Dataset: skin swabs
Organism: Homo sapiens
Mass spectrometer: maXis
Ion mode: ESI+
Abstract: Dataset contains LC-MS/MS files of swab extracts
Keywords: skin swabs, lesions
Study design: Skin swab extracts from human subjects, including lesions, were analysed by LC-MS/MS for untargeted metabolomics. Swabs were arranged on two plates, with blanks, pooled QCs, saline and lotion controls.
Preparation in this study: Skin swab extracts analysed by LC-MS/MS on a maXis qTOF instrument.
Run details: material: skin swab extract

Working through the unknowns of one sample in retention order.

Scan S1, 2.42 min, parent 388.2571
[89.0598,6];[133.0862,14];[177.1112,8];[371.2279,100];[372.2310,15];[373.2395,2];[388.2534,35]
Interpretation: Likely Octaethylene glycol, OCCOCCOCCOCCOCCOCCOCCOCCO (C16H34O9, [M+NH4]+). Likely class: Organooxygen compounds.
Peaks:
  388.2534 = precursor
  371.2279 = C16H35O9+ loss of NH3
  177.1112 = C8H17O4+ from *CCOCCOCCOCCO
  133.0862 = C6H13O3+ from *CCOCCOCCO
  89.0598 = C4H9O2+ from *CCOCCO
Ranked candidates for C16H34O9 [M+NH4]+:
  Octaethylene glycol, OCCOCCOCCOCCOCCOCCOCCOCCO 0.89
  not listed 0.11

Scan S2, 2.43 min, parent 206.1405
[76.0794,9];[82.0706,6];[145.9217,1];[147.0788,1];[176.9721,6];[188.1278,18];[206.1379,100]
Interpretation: Tentative composition C9H20NO4+. This scan alone may not settle the call.

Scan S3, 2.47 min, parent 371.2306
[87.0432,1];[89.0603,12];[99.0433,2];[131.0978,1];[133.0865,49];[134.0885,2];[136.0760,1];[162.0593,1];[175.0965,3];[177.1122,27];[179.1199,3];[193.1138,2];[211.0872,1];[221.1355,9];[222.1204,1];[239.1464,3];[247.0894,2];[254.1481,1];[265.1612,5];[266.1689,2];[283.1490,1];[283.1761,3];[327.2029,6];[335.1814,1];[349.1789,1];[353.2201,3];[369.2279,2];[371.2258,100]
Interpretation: Likely Octaethylene glycol, OCCOCCOCCOCCOCCOCCOCCOCCO (C16H34O9, [M+H]+).
Peaks:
  371.2258 = precursor
  353.2201 = C16H33O8+ loss of H2O
  327.2029 = C14H31O8+ loss of C2H4O
  283.1761 = C12H27O7+ from *OCCOCCOCCOCCOCCOCCO
  265.1612 = C12H25O6+ from *CCOCCOCCOCCOCCOCCO
  239.1464 = C10H23O6+ from *OCCOCCOCCOCCOCCO
  221.1355 = C10H21O5+ from *CCOCCOCCOCCOCCO
  177.1122 = C8H17O4+ from *CCOCCOCCOCCO
  175.0965 = C8H15O4+
  133.0865 = C6H13O3+ from *CCOCCOCCO
  89.0603 = C4H9O2+ from *CCOCCO
Ranked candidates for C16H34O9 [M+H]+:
  Octaethylene glycol, OCCOCCOCCOCCOCCOCCOCCOCCO 0.83
  not listed 0.17

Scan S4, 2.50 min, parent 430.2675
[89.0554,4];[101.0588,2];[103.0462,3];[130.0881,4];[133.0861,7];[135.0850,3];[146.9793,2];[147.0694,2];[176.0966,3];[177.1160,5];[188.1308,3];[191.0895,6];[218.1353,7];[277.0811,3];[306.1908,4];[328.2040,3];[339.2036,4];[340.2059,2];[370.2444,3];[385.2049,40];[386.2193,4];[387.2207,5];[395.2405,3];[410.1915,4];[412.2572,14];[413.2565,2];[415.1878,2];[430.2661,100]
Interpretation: Precursor loses H2O to 412.2572, C3H9NO2 to 339.2036.

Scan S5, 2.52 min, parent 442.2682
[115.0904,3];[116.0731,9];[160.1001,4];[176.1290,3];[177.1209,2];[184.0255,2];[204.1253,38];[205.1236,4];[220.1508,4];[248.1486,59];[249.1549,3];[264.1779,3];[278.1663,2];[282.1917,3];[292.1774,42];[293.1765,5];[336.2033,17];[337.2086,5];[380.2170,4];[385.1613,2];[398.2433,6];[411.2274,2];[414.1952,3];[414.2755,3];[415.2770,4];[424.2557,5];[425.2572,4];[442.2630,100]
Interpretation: C19H40NO10+; most likely C19H39NO10 as [M+H]+. No structure assigned. This scan alone may not settle the call.
Peaks:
  442.2630 = precursor
  424.2557 = C19H38NO9+ loss of H2O
  336.2033 = C15H30NO7+
  293.1765 = C17H25O4+
  292.1774 = C13H26NO6+
  282.1917 = C12H28NO6+
  264.1779 = C12H26NO5+
  248.1486 = C11H22NO5+
  205.1236 = C13H17O2+
  184.0255 = C7H6NO5+
  176.1290 = C8H18NO3+
Ranked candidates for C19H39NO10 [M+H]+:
  O=CN(CCOCCOCCOCCO)CCOCCOCCOCCOCCO (in silico) 0.13
  not listed 0.87

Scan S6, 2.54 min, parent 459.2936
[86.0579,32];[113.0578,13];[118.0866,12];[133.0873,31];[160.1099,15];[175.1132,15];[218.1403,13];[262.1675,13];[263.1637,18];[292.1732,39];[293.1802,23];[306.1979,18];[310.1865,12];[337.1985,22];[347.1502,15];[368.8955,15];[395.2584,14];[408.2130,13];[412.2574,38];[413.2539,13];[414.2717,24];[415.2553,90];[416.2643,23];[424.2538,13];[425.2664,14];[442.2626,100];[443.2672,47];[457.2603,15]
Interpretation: Precursor loses H2O + NH3 to 424.2538, CH3NO to 414.2717, C2H6O to 413.2539. By mass alone: 118.0866 C5H12NO2+.

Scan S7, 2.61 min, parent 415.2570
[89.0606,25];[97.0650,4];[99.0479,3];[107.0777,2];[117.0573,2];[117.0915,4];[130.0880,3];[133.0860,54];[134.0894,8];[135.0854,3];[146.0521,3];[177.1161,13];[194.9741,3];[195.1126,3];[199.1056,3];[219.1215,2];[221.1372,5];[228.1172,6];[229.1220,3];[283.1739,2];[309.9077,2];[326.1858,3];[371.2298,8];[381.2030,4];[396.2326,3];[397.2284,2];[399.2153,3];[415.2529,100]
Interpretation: Likely Nonaethylene glycol, OCCOCCOCCOCCOCCOCCOCCOCCOCCO (C18H38O10, [M+H]+). This scan alone may not settle the call.
Peaks:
  415.2529 = precursor
  371.2298 = C16H35O9+ loss of C2H4O
  221.1372 = C10H21O5+ from *CCOCCOCCOCCOCCO
  219.1215 = C10H19O5+
  133.0860 = C6H13O3+ from *CCOCCOCCO
  117.0915 = C6H13O2+
  97.0650 = C6H9O+
  89.0606 = C4H9O2+ from *CCOCCO
Ranked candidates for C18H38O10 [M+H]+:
  Nonaethylene glycol, OCCOCCOCCOCCOCCOCCOCCOCCOCCO 0.74
  OCCOCCOCCOCC(COCCO)COCCOCCOCCO 0.08
  not listed 0.18

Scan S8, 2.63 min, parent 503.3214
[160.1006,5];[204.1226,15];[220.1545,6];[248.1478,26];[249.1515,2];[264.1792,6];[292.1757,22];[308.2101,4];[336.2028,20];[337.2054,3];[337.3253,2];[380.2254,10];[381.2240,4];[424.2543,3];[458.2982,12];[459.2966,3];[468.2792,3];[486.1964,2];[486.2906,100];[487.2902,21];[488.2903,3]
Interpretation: Precursor loses NH3 to 486.2906, CH3NO to 458.2982.

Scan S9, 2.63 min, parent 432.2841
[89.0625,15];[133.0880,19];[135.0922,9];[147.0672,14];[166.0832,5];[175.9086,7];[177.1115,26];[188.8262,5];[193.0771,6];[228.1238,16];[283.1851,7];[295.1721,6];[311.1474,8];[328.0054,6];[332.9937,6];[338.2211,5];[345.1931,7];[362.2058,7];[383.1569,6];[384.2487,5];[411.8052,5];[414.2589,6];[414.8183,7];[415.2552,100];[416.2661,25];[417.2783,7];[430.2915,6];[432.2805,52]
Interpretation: [M+NH4]+ of C18H38O10; a weak lead is Nonaethylene glycol, OCCOCCOCCOCCOCCOCCOCCOCCOCCO or something close to it. This spectrum alone may not be enough to confirm it.
Peaks:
  432.2805 = precursor
  415.2552 = C18H39O10+ loss of NH3
  228.1238 = C11H18NO4+
  177.1115 = C8H17O4+
Ranked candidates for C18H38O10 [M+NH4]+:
  Nonaethylene glycol, OCCOCCOCCOCCOCCOCCOCCOCCOCCO 0.48
  not listed 0.52

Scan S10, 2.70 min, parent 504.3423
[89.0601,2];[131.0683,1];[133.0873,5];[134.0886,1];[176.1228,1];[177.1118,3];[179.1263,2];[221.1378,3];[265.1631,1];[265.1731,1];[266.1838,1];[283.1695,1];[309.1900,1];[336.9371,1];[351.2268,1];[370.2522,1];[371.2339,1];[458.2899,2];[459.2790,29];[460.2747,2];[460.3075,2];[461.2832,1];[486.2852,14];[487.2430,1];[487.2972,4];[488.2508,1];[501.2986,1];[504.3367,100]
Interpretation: Tentative composition C22H50NO11+. This spectrum alone may not be enough to confirm it.
Peaks:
  504.3367 = precursor
  460.2747 = C19H42NO11+ loss of C3H8
  459.2790 = C20H43O11+ loss of C2H7N
  458.2899 = C20H44NO10+ loss of C2H6O
  221.1378 = C10H21O5+
  179.1263 = C8H19O4+
  177.1118 = C8H17O4+
  133.0873 = C6H13O3+
  131.0683 = C6H11O3+
  89.0601 = C4H9O2+

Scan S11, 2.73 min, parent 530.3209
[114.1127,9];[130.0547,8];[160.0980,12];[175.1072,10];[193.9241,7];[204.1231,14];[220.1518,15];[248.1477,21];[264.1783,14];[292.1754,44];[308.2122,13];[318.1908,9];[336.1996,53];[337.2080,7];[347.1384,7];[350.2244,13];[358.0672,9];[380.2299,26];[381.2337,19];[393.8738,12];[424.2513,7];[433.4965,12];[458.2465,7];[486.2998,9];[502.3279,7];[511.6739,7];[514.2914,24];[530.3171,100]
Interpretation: Precursor loses CO to 502.3279. Ranked ion formulas (unconfirmed): C25H50NNaO7P+ 0.29; C27H49NO7P+ 0.11.

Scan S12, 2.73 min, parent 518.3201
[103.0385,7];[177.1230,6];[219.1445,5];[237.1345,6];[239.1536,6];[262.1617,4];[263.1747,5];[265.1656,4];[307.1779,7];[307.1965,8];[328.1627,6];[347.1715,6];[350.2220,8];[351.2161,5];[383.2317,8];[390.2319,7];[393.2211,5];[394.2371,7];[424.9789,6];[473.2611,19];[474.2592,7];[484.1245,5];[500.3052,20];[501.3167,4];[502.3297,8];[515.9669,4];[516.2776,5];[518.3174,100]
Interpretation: Precursor loses H2O to 500.3052, C2H7N to 473.2611. By mass alone: 103.0385 C4H7O3+.

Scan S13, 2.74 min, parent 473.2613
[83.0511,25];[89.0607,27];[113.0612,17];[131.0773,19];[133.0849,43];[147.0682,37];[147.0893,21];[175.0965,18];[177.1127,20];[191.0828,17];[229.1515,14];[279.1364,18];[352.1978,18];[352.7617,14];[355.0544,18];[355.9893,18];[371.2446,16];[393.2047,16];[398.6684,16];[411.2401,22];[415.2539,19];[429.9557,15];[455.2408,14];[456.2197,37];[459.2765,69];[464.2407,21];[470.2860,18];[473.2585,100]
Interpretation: Tentative composition C20H41O12+. This scan alone may not settle the call. Much of the strong signal is not assigned to this ion.

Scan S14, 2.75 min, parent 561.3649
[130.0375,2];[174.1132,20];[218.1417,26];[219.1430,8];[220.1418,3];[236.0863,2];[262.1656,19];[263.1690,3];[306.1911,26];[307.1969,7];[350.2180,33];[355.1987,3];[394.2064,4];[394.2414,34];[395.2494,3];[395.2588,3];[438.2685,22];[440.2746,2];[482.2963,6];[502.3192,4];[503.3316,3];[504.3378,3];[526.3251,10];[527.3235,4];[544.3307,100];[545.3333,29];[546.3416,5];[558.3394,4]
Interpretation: Tentative composition C24H53N2O12+.
Peaks:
  544.3307 = C24H50NO12+ loss of NH3
  526.3251 = C24H48NO11+ loss of H2O + NH3
  482.2963 = C22H44NO10+ loss of C2H9NO2
  306.1911 = C14H28NO6+
  262.1656 = C12H24NO5+
  174.1132 = C8H16NO3+
Ranked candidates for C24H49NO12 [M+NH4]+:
  CC(=O)NCCOCCOCCOCCOCCOCCOCCOCCOCCOCCOCCO (in silico) 0.12
  CC(=O)N(CCOCCOCCOCCOCCO)CCOCCOCCOCCOCCOCCO (in silico) 0.04
  not listed 0.84

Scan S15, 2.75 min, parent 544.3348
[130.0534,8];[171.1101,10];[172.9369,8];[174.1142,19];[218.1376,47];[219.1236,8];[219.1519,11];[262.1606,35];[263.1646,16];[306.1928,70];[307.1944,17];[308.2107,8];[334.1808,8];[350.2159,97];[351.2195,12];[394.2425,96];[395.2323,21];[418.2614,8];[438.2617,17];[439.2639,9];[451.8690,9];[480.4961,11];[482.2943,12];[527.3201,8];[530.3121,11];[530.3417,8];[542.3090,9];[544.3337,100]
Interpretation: Tentative composition C24H50NO12+. This ion alone may not settle the call.
Peaks:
  544.3337 = precursor
  530.3121 = C23H48NO12+ loss of CH2
  482.2943 = C22H44NO10+ loss of C2H6O2
  394.2425 = C18H36NO8+
  350.2159 = C16H32NO7+
  306.1928 = C14H28NO6+
  262.1606 = C19H20N+
  219.1236 = C10H19O5+
  218.1376 = C10H20NO4+
  174.1142 = C8H16NO3+

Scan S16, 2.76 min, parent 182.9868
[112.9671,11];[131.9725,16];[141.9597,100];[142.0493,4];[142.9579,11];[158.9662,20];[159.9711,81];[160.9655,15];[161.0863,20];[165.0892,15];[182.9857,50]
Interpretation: Likely inorganic or metal-containing ion. This scan alone may not settle the call.

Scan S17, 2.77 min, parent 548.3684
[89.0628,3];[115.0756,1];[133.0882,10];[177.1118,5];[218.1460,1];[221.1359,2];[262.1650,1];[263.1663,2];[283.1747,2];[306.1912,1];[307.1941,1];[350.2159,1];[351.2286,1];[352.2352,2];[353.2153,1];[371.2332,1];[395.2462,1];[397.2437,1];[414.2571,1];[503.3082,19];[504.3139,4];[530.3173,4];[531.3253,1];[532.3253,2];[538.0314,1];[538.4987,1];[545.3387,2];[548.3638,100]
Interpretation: Tentative composition C24H54NO12+. Likely class: Organooxygen compounds. This scan alone may not settle the call.
Peaks:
  548.3638 = precursor
  503.3082 = C22H47O12+ loss of C2H7N
  283.1747 = C12H27O7+
  262.1650 = C12H24NO5+
  221.1359 = C10H21O5+
  177.1118 = C8H17O4+

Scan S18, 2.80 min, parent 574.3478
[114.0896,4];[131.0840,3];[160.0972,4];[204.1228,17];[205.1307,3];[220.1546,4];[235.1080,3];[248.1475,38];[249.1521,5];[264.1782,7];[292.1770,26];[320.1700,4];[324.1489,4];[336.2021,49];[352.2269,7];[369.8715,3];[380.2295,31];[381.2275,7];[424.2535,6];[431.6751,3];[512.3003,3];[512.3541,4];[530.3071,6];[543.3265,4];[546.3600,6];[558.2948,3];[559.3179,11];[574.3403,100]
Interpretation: Tentative composition C25H52NO13+. This spectrum alone may not be enough to confirm it.
Peaks:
  574.3403 = precursor
  512.3003 = C23H46NO11+ loss of C2H6O2
  424.2535 = C19H38NO9+
  380.2295 = C17H34NO8+
  336.2021 = C15H30NO7+
  292.1770 = C13H26NO6+
  264.1782 = C12H26NO5+
  248.1475 = C11H22NO5+
  220.1546 = C10H22NO4+
  204.1228 = C9H18NO4+
  160.0972 = C7H14NO3+
  131.0840 = C10H11+

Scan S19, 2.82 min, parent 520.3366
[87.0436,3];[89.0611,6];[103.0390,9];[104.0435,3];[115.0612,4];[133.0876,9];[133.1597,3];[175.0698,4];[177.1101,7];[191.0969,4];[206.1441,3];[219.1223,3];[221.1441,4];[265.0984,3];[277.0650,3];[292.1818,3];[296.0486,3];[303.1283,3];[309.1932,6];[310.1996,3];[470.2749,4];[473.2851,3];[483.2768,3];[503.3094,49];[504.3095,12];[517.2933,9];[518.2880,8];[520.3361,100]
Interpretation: Precursor loses NH3 to 503.3094. Ranked ion formulas (unconfirmed): C26H51NO7P+ 0.71. Assuming C26H51NO7P+: assigned ions: 504.3095 C25H47NO7P+, 503.3094 C26H48O7P+, 103.0390 C4H7O3+, 87.0436 C4H7O2+.
